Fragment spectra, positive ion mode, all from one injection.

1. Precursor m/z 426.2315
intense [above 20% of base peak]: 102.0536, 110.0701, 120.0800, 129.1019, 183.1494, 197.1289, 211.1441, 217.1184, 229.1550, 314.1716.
Low-mass fragments fit 102.0536 C4H8NO2+. Formula: undetermined. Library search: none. Observed at 3.5 min.

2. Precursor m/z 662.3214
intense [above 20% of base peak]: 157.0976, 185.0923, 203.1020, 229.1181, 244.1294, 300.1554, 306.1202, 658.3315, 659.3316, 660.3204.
Formula: undetermined. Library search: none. Observed at 3.5 min.

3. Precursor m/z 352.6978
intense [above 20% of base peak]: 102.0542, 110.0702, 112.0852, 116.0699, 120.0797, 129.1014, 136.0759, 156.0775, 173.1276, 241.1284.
Low-mass fragments fit 116.0699 C5H10NO2+, 102.0542 C4H8NO2+. Formula: undetermined. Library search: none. Observed at 3.7 min.

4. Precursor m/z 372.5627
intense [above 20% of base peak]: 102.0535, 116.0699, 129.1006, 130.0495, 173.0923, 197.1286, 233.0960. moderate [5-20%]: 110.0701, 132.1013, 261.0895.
Low-mass fragments fit 116.0699 C5H10NO2+, 102.0535 C4H8NO2+. Formula: undetermined. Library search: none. Observed at 3.6 min.

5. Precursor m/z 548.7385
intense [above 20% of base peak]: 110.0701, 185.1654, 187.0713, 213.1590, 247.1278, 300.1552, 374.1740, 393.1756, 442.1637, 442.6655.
Formula: undetermined. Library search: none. Observed at 3.4 min.

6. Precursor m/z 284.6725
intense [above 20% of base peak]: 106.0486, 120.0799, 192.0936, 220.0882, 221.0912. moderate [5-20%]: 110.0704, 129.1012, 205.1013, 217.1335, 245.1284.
Formula: undetermined. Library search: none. Observed at 3.7 min.

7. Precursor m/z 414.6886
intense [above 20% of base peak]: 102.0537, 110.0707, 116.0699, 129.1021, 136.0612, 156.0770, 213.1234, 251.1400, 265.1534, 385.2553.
Low-mass fragments fit 116.0699 C5H10NO2+, 102.0537 C4H8NO2+. Formula: undetermined. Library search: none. Observed at 3.3 min.

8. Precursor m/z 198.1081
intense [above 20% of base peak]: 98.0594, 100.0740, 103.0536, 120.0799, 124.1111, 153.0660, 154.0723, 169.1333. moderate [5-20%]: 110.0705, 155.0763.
C8H17NNaO3+; most likely C8H17NO3 as [M+Na]+. No structure assigned. This ion alone may not settle the call. (p = 0.85). Observed at 2.1 min.
Peaks: 98.0594 C5H8NO+ loss of C3H9NaO2; 100.0740 C5H10NO+ loss of C3H7NaO2; 103.0536 C8H7+ loss of H10NNaO3; 124.1111 C8H14N+ loss of H3NaO3

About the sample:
Organism or sample type: Photorhabdus or Xenorhabdus
Instrument: impact
Preparation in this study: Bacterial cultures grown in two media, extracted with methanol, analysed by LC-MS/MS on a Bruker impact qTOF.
Extract: methanol
Material: bacterial culture extract
Method: Bruker impact qTOF LC-MS/MS
Project: PhotoXeno Thai screen
